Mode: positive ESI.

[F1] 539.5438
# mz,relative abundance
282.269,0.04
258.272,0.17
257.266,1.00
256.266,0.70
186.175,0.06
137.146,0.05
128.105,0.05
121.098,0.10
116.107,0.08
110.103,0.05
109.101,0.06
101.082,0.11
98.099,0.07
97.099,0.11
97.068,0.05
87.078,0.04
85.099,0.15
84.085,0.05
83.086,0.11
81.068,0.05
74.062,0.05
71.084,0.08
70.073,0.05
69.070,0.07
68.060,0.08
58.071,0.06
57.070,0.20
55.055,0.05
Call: By mass alone: 97.099 C7H13+, 85.099 C6H13+, 83.086 C6H11+, 71.084 C5H11+, 69.070 C5H9+, 57.070 C4H9+, 55.055 C4H7+. Elutes at 27.6 min.

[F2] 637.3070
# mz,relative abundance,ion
581.227,0.43,
526.461,0.10,
525.172,0.22,C15H30N6NaO13+
469.123,0.22,
393.084,0.90,
354.172,0.16,
338.671,0.03,
337.028,1.00,
239.044,0.36,
227.209,0.11,
221.020,0.22,
163.010,0.04,
159.076,0.04,
147.116,0.16,
141.109,0.05,
141.074,0.21,
101.080,0.08,
92.051,0.17,C6H6N+
91.051,0.17,
83.049,0.31,C5H7O+
57.066,0.20,
Call: [M+Na]+ of C23H46N6O13; a weak lead is Neomycin, NCC1OC(OC2C(CO)OC(OC3C(O)C(N)CC(N)C3OC3OC(CN)C(O)C(O)C3N)C2O)C(N)C(O)C1O or something close to it. Class: Organooxygen compounds. Confidence 0.50. Elutes at 27.6 min.
Possible structures for C23H46N6O13 [M+Na]+ (probability): Neomycin, NCC1OC(OC2C(CO)OC(OC3C(O)C(N)CC(N)C3OC3OC(CN)C(O)C(O)C3N)C2O)C(N)C(O)C1O, p=0.50; none of these, p=0.50

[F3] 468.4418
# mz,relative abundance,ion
464.932,0.03,
412.376,0.15,C25H50NO3+ (loss of C4H8)
374.981,0.03,
370.140,0.03,
369.824,0.04,
369.345,0.04,
368.349,0.80,C23H46NO2+
328.319,0.10,C20H42NO2+
312.126,0.03,
312.054,0.03,
311.294,1.00,C20H39O2+
311.207,0.06,
310.315,0.19,
123.907,0.03,
102.089,0.21,
95.082,0.10,
93.067,0.02,
85.063,0.26,C5H9O+
84.075,0.05,
67.054,0.11,C5H7+
62.058,0.27,C2H8NO+
Call: [M+H]+ of C29H57NO3; a weak lead is CCCCCCCCCCCCCCCCCC(=O)OCCN1C(C)(C)CC(O)CC1(C)C or something close to it. Class: Fatty Acyls. Confidence 0.52. Elutes at 27.6 min.
Possible structures for C29H57NO3 [M+H]+ (probability): CCCCCCCCCCCCCCCCCC(=O)OCCN1C(C)(C)CC(O)CC1(C)C, p=0.40; none of these, p=0.60

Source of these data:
Organism or sample type: Streptomyces sp.
Instrument: 6530A Q-TOF LC/MS
Preparation in this study: Bacterial extracts at 300 ng/uL, 2 uL injection, reverse phase C18 LC, positive electrospray ionization on an Agilent 6530A Q-TOF.
Strain: CC228A
Latitude and longitude as deposited: 26.59 N, 102.03 W
Project: Mexican Actinobacterial Isolates
